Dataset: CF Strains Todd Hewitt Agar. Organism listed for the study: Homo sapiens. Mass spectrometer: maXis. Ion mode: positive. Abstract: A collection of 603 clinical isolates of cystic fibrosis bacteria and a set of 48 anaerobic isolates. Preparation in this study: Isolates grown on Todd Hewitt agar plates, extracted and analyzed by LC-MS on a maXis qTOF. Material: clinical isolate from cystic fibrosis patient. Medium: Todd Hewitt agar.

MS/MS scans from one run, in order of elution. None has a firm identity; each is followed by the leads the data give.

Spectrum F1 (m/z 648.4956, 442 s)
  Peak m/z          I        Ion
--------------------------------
    85.103        209
    97.100        174   C7H13+
   121.102        136
   155.009        231 C3H8O5P+
   168.068        139
   265.251        191 C18H33O+
   285.242        999 C17H33O3+
   299.257        662 C18H35O3+
   300.262        211
   301.266        194
   364.260        224 C18H39NO4P+
   369.179        141
   507.573        143
   509.471        165
Interpretation: Ion C35H71NO7P+, likely [M+H]+ of C35H70NO7P; structure open. Likely class: Glycerophospholipids.

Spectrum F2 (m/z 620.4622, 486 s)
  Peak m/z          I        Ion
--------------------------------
   103.075        104 C5H11O2+
   107.087        108
   109.099        137
   155.006        285
   215.196        297
   252.267        133 C17H34N+
   257.209        154 C15H29O3+
   265.262        118
   271.226        999 C16H31O3+
   272.227        426
   284.305        122
   336.230        110
   350.245        131 C17H37NO4P+
   479.450        118
Interpretation: Probably LPE 28:1, C33H66NO7P, as [M+H]+.

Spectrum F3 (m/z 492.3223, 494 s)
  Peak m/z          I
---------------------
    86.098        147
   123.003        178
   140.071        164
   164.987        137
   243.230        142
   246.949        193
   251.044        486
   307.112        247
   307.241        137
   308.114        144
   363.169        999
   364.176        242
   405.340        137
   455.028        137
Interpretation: Ion formula probably C28H47NO4P+. This ion alone may not settle the call.

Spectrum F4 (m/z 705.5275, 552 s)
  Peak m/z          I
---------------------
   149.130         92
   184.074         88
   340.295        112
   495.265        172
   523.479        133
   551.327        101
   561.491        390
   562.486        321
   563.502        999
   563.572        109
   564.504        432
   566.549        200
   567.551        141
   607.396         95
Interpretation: No annotation.

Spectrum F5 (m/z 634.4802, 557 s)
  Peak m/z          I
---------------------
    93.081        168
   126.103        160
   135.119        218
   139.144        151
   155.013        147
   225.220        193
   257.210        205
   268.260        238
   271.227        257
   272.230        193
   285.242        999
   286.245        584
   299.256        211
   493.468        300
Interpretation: Probably PE O-29:1, C34H68NO7P, as [M+H]+.

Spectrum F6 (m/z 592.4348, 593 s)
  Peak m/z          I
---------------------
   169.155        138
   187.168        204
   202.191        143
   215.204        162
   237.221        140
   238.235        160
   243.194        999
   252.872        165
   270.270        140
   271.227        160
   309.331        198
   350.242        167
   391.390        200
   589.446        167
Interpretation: Ion formula probably C31H63NO7P+.

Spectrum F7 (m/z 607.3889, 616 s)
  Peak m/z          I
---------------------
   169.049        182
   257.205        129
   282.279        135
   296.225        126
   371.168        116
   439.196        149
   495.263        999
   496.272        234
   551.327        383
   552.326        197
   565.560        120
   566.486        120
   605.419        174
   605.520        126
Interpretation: Precursor loses C4H8 to 551.327.

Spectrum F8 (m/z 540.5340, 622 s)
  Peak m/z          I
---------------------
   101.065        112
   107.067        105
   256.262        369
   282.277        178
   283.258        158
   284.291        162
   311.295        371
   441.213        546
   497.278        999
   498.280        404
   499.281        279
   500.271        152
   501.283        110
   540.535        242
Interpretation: Ion formula probably C34H70NO3+. Much of the strong signal is not assigned to this ion.

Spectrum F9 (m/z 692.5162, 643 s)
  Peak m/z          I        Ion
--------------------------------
   548.505         98 C35H66NO3+
   549.486        999 C35H65O4+
   550.487        595
   550.546        101
   551.498        346 C35H67O4+
   552.503        102
   604.534         92
   605.540         94
   606.534        144
   653.445        161
   688.417         95
   689.423        282
   690.423        233
   690.506        109
Interpretation: Tentatively the lipid PE 32:0 (C37H74NO8P, [M+H]+). This scan alone may not settle the call.

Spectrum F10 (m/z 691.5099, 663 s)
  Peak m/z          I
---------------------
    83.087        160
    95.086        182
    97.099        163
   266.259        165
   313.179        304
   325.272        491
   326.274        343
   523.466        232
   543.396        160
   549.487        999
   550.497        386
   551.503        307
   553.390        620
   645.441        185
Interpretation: Fragments with one fitting formula: 95.086 C7H11+.

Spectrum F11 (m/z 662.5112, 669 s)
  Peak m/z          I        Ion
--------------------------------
   109.103        251
   121.102        156   C9H13+
   135.116        189  C10H15+
   163.146        161  C12H19+
   285.244        255
   299.257        999 C18H35O3+
   300.255        224 C17H34NO3+
   311.259        383 C19H35O3+
   313.267        161
   364.257        227
   378.282        174
   523.470        442 C33H63O4+
   524.482        293
   621.368        158
Interpretation: Ion formula probably C36H73NO7P+.

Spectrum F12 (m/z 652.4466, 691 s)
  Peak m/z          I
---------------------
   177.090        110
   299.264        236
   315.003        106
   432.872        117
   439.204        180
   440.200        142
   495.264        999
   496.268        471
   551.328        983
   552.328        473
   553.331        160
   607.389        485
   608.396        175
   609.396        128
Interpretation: Precursor loses C2H7N to 607.389.

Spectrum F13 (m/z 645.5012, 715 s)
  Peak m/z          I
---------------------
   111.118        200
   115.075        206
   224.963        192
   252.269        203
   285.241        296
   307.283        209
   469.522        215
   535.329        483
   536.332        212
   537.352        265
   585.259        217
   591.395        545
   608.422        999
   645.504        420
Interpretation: Fragments with one fitting formula: 111.118 C8H15+.

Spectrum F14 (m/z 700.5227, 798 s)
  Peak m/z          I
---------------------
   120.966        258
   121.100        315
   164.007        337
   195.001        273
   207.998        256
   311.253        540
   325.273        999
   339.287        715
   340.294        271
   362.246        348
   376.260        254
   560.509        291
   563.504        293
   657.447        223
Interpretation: Unassigned.

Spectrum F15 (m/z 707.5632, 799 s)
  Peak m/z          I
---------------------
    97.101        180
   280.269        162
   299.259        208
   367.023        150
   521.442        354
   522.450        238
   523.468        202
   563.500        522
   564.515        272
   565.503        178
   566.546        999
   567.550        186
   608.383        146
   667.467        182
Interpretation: Precursor loses C2H8NO4P to 566.546. Fragments with one fitting formula: 97.101 C7H13+.
